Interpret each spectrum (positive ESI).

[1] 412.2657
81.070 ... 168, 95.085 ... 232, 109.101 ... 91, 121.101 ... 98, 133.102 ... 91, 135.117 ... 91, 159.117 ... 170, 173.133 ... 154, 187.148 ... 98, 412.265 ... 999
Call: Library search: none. No confident formula. Low-mass fragments fit 173.133 C13H17+, 159.117 C12H15+, 135.117 C10H15+, 133.102 C10H13+, 121.101 C9H13+, 109.101 C8H13+, 95.085 C7H11+, 81.070 C6H9+. Retention time: 4.6 min.

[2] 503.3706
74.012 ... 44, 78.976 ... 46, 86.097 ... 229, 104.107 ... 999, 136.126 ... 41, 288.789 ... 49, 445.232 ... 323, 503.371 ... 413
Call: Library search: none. No confident formula. Low-mass fragments fit 104.107 C5H14NO+, 86.097 C5H12N+. Often a marker: 104.107 (choline), 86.097 (leucine or isoleucine immonium); isomers are possible. Retention time: 5.9 min.

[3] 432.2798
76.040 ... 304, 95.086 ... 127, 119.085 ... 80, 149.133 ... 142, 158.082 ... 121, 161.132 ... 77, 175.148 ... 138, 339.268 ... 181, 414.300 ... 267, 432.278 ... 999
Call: Tentative composition C24H40NaO5+. The selected precursor is its M+1 isotope peak. Retention time: 4.6 min.

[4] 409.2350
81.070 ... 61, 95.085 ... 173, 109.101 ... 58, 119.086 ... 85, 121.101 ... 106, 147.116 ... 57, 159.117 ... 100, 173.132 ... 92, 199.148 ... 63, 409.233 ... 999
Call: C24H34NaO4+; most likely C24H34O4 as [M+Na]+. No structure assigned. Retention time: 4.8 min.
Chance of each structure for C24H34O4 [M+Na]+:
Bufalin, CC12CCC(O)CC1CCC1C2CCC2(C)C(c3ccc(=O)oc3)CCC12O 44%
C=C1C=C(C2CCC3(O)C4CCC5CC(O)CCC5(C=O)C4CCC23C)CO1 14%
C=C(C=CC(=O)O)C1CCC2C3CCC4CC(=O)CCC4(C)C3CC(O)C12C 6%
Algestone acetonide, CC(=O)C12OC(C)(C)OC1CC1C3CCC4=CC(=O)CCC4(C)C3CCC12C 6%
C=C(C=CC(=O)O)C1CCC2C3C(O)CC4CC(=O)CCC4(C)C3CCC12C 4%
other 26%
Peak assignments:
81.070 C6H9+
95.085 C7H11+
109.101 C8H13+
119.086 C9H11+
121.101 C9H13+
147.116 C11H15+
159.117 C12H15+
173.132 C13H17+
199.148 C15H19+
409.233 C24H34NaO4+ (precursor)

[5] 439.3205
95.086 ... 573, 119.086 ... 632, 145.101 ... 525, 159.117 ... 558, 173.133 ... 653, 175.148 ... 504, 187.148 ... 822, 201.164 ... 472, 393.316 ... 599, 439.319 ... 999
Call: Tentative composition C29H43O3+. Retention time: 5.0 min.
Peak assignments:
95.086 C7H11+
119.086 C9H11+
145.101 C11H13+
159.117 C12H15+
173.133 C13H17+
175.148 C13H19+
187.148 C14H19+
201.164 C15H21+
393.316 C28H41O+ (loss of CH2O2)
439.319 C29H43O3+ (precursor)

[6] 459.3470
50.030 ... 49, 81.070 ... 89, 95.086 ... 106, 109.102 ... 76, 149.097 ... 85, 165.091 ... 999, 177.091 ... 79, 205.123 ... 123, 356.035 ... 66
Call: C29H47O4+; most likely C29H46O4 as [M+H]+. No structure assigned. Retention time: 8.5 min.
Chance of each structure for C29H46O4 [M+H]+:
CC(=CCCC(C)CCCC(C)CCCC1(C)CCc2c(C)c(O)c(C)c(C)c2O1)C(=O)O (in silico) 9%
Cc1c(C)c2c(c(C=O)c1O)CCC(C)(C(=O)CCC(C)CCCC(C)CCCC(C)C)O2 7%
Cc1c(C)c2c(c(C)c1OCCCCC(=O)O)CCC(C)(C=CCC(C)CCCC(C)C)O2 4%
other 80%
Peak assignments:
81.070 C6H9+
95.086 C7H11+
109.102 C8H13+
149.097 C10H13O+
165.091 C10H13O2+
177.091 C11H13O2+

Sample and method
Species: Rattus norvegicus
Mass spectrometer: Q Exactive
Study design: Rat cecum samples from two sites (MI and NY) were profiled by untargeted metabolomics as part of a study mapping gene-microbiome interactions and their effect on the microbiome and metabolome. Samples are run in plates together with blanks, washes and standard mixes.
Setting: site MI
Method: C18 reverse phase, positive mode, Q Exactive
Extract: 50% MeOH
Material: cecum
Study: CMI - SEED - Cecum Metabolomics
Tags: rat, cecum, SEED, CMI
